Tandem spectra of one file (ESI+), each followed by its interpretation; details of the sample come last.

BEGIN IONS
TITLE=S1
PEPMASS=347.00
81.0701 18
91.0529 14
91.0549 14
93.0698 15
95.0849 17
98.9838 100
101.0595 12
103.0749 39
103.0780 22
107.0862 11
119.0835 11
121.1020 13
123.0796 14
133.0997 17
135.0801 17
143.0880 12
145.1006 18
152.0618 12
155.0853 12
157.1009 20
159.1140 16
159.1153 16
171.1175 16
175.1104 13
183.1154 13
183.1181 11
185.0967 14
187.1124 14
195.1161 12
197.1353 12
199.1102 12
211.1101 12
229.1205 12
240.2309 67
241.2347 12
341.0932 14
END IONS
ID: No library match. No confident formula. Small ions: 101.0595 C5H9O2+, 93.0698 C7H9+, 81.0701 C6H9+. It comes off at 12.7 min.

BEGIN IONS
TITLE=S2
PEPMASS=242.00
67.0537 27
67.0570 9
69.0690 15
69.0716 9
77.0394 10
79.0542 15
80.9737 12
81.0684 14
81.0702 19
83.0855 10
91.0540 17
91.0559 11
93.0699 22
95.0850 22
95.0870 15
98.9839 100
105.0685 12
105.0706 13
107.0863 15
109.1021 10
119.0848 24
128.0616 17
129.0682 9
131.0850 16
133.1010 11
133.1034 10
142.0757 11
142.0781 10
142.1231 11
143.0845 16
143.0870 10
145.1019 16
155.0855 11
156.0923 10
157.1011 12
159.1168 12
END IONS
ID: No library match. No confident formula. It comes off at 12.7 min.

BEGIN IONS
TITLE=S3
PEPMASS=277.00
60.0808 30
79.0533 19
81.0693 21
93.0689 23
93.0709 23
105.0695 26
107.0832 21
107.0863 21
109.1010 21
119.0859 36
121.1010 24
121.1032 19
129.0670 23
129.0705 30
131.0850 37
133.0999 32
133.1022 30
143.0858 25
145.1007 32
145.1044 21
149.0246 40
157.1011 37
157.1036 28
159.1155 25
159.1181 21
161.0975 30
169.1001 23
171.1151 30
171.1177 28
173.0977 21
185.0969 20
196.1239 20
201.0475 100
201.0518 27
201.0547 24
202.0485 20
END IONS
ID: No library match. No confident formula. Small ions: 60.0808 C3H10N+. It comes off at 12.7 min.

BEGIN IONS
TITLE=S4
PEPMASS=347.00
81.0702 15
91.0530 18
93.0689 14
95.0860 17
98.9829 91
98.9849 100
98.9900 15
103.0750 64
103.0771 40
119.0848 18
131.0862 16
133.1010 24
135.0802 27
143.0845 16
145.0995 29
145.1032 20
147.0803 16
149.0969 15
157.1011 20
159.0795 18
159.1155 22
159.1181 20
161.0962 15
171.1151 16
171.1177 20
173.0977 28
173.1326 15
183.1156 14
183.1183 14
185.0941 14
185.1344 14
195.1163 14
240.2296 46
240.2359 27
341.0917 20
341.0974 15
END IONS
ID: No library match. No confident formula. Small ions: 103.0750 C5H11O2+, 95.0860 C7H11+, 81.0702 C6H9+. It comes off at 12.7 min.

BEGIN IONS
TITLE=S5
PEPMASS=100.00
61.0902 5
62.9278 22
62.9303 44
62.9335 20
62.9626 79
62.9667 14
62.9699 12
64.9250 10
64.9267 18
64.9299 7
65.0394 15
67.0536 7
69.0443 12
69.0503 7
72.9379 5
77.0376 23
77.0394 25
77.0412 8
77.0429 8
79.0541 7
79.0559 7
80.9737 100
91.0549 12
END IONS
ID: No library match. No confident formula. It comes off at 12.7 min.

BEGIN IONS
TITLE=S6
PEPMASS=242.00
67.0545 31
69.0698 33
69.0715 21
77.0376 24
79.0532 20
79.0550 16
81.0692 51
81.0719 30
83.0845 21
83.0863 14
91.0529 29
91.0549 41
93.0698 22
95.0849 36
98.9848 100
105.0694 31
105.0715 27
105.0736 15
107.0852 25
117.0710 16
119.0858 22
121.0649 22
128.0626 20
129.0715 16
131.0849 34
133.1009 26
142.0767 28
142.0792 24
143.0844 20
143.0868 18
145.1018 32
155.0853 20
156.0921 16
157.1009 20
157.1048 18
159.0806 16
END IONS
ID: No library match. No confident formula. It comes off at 12.7 min.

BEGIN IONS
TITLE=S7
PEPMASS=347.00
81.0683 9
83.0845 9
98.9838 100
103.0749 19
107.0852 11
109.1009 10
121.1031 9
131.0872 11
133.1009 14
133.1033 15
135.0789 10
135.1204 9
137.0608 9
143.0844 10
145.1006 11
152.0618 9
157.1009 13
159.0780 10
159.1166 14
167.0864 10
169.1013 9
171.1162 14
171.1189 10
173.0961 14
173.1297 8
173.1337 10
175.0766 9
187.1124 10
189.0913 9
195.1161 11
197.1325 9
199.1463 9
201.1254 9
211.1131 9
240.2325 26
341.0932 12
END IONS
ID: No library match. No confident formula. Small ions: 109.1009 C8H13+, 107.0852 C8H11+. It comes off at 12.7 min.

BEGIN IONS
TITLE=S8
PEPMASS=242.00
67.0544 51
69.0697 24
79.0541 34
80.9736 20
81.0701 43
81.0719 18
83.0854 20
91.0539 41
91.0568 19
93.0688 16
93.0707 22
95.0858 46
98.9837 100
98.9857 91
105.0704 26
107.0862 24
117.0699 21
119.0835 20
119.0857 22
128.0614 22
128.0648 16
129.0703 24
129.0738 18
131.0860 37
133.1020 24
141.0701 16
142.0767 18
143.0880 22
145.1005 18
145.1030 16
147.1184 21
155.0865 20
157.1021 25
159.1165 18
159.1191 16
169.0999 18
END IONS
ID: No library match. No confident formula. It comes off at 12.7 min.

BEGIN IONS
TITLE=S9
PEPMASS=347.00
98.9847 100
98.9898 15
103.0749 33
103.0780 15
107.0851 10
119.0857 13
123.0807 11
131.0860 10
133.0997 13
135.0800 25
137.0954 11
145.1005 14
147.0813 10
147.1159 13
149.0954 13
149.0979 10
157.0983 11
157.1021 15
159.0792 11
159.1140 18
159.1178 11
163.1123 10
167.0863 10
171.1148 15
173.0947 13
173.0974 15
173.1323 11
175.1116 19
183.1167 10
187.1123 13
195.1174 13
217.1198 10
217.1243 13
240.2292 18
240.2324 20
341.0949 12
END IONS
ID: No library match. No confident formula. Small ions: 131.0860 C10H11+, 123.0807 C8H11O+, 119.0857 C9H11+. It comes off at 12.7 min.

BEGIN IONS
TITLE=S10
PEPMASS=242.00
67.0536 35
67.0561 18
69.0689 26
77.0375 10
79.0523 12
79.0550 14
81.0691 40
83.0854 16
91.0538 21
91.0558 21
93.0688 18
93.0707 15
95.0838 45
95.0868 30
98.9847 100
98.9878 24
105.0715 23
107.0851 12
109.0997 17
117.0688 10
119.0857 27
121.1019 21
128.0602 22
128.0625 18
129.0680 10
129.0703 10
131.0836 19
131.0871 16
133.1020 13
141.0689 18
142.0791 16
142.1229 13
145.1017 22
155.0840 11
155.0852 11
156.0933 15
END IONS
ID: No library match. No confident formula. It comes off at 12.7 min.

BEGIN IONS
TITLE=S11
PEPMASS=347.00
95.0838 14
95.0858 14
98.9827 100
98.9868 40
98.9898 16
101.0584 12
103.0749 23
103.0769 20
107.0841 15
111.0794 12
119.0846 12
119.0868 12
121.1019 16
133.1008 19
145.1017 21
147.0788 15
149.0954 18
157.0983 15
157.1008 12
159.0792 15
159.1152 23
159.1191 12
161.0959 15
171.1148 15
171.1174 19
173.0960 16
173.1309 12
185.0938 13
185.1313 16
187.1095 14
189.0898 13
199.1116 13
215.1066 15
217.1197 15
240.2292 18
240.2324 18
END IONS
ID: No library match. No confident formula. Small ions: 95.0858 C7H11+. It comes off at 12.7 min.

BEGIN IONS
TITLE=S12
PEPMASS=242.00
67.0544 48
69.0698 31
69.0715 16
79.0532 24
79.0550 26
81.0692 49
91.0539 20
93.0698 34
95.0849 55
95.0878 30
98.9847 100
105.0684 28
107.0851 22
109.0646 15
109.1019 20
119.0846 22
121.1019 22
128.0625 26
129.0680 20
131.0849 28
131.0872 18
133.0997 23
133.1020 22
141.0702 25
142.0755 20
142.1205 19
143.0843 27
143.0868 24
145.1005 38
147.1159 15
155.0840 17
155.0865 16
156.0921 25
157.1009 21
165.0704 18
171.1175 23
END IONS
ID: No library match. No confident formula. It comes off at 12.7 min.

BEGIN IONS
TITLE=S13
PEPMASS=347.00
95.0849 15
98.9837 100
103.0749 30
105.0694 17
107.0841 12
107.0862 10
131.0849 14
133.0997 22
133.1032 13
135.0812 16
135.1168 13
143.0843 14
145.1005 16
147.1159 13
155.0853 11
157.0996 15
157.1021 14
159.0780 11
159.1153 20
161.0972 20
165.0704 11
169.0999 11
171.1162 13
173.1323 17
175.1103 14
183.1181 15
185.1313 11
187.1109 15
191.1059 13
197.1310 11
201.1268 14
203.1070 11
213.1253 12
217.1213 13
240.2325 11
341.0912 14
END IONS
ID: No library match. No confident formula. Small ions: 135.1168 C10H15+. It comes off at 12.7 min.

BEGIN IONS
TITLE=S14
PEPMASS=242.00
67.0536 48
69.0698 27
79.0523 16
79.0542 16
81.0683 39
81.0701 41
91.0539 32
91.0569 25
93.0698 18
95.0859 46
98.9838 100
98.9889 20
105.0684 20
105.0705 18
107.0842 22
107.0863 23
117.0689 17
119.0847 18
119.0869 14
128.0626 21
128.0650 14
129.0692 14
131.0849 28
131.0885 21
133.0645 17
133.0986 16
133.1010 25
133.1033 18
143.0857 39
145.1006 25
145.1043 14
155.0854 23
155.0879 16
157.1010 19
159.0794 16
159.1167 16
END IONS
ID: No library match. No confident formula. It comes off at 12.7 min.

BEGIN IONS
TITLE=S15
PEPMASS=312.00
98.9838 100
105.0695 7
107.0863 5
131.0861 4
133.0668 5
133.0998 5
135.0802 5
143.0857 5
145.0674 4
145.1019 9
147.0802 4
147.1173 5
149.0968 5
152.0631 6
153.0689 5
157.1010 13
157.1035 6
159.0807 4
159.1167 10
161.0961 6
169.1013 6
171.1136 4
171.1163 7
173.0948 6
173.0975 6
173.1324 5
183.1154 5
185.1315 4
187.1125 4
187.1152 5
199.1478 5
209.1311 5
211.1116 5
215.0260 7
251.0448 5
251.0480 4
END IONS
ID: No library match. No confident formula. It comes off at 12.7 min.

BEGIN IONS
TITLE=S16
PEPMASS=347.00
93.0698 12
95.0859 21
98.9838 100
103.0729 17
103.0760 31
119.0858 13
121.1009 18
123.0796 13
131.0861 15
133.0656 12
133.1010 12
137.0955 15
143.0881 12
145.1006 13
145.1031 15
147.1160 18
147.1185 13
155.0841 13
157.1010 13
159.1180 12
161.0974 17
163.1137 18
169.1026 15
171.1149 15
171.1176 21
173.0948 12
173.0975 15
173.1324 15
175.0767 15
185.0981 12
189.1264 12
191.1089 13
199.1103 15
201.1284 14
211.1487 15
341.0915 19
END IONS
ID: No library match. No confident formula. Small ions: 131.0861 C10H11+, 121.1009 C9H13+, 119.0858 C9H11+, 95.0859 C7H11+, 93.0698 C7H9+. It comes off at 12.7 min.

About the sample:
Source given for the study: Water
Study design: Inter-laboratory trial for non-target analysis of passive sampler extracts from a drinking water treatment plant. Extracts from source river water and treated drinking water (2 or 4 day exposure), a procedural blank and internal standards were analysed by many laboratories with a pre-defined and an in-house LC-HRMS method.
Material: drinking water passive sampler extract
Method: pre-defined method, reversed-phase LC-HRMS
Tags: Network
